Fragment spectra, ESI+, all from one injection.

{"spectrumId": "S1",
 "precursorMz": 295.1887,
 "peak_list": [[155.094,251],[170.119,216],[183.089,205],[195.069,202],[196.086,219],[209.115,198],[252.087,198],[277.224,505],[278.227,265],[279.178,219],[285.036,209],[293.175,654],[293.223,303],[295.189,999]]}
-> Ion formula probably C17H27O4+. This scan alone may not settle the call. Some main peaks are unassigned, so the spectrum may be mixed. Retention time: 3.9 min.

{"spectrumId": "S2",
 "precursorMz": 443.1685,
 "peak_list": [[109.071,72],[170.135,61],[233.080,999],[234.083,140],[235.139,96],[258.123,70],[283.156,77,"C15H23O5+ loss of C7H5NaO3"],[298.104,66],[366.209,70],[400.085,59],[406.241,65],[426.241,103],[441.215,97],[441.253,98]]}
-> Ion formula C22H28NaO8+; adduct and structure open. This scan alone may not settle the call. Retention time: 3.9 min.

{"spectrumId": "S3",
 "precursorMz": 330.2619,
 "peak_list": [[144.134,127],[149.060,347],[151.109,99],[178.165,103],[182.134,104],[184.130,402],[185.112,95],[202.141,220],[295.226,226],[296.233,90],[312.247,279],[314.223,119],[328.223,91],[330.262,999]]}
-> Ion formula C18H36NO4+; adduct and structure open. This scan alone may not settle the call. Retention time: 3.9 min.

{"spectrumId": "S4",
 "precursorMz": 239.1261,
 "peak_list": [[105.034,335,"C7H5O+ loss of C6H14O3"],[106.038,74],[159.058,41],[163.075,999,"C10H11O2+ loss of C3H8O2"],[164.079,164]]}
-> Likely formula C13H18O4 ([M+H]+, ion C13H19O4+). Likely class: Benzene and substituted derivatives. This scan alone may not settle the call. Retention time: 3.9 min.
Structure candidates for C13H18O4 [M+H]+, most likely first: 1-(2-hydroxypropoxy)propan-2-yl benzoate, CC(O)COCC(C)OC(=O)c1ccccc1 (0.17); 1-(1-hydroxypropan-2-yloxy)propan-2-yl benzoate, CC(CO)OCC(C)OC(=O)c1ccccc1 (0.08); 2-(2-hydroxypropoxy)propyl benzoate, CC(O)COC(C)COC(=O)c1ccccc1 (0.08); 3-(3-hydroxypropoxy)propyl benzoate, O=C(OCCCOCCCO)c1ccccc1 (0.05); 2-(1-hydroxypropan-2-yloxy)propyl benzoate, CC(CO)OC(C)COC(=O)c1ccccc1 (0.04); not listed (0.58)

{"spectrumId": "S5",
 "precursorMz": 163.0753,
 "peak_list": [[105.033,382,"C7H5O+ loss of C3H6O"],[106.038,32],[163.076,999,"C10H11O2+ (precursor)"]]}
-> Likely formula C10H10O2 ([M+H]+, ion C10H11O2+). Retention time: 4.0 min.
Structure candidates for C10H10O2 [M+H]+, most likely first: Benzoylacetone, CC(=O)CC(=O)c1ccccc1 (0.38); Allyl benzoate, C=CCOC(=O)c1ccccc1 (0.12); [6-(2-methoxyethenyl)cyclohexa-2,4-dien-1-ylidene]methanone, COC=CC1C=CC=CC1=C=O (0.09); not listed (0.41)

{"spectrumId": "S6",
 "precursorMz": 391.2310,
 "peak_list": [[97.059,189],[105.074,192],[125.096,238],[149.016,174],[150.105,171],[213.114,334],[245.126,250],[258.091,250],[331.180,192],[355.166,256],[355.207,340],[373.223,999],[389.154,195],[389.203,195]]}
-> Ion formula C19H35O8+; adduct and structure open. This scan alone may not settle the call. Some main peaks are unassigned, so the spectrum may be mixed. Retention time: 4.0 min.

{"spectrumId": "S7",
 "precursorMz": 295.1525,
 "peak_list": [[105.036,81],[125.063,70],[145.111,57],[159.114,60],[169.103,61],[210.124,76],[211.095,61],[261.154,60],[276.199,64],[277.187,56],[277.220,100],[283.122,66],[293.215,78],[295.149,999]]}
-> Ion formula probably C14H24NaO5+. This ion alone may not settle the call. Retention time: 4.0 min.

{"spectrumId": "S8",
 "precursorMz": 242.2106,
 "peak_list": [[182.190,287,"C12H24N+ loss of C2H4O2"],[183.189,34],[242.210,999,"C14H28NO2+ (precursor)"]]}
-> Likely formula C14H27NO2 ([M+H]+, ion C14H28NO2+). Retention time: 4.0 min.

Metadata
Organism or sample type: Homo sapiens
MS platform: maXis
Preparation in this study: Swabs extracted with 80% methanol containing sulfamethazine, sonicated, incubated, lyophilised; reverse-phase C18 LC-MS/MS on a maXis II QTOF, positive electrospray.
Material: skin swab
Extract: 80% methanol
Clinical group: deceased
Treatment: decomposition of donor body outdoors
Method: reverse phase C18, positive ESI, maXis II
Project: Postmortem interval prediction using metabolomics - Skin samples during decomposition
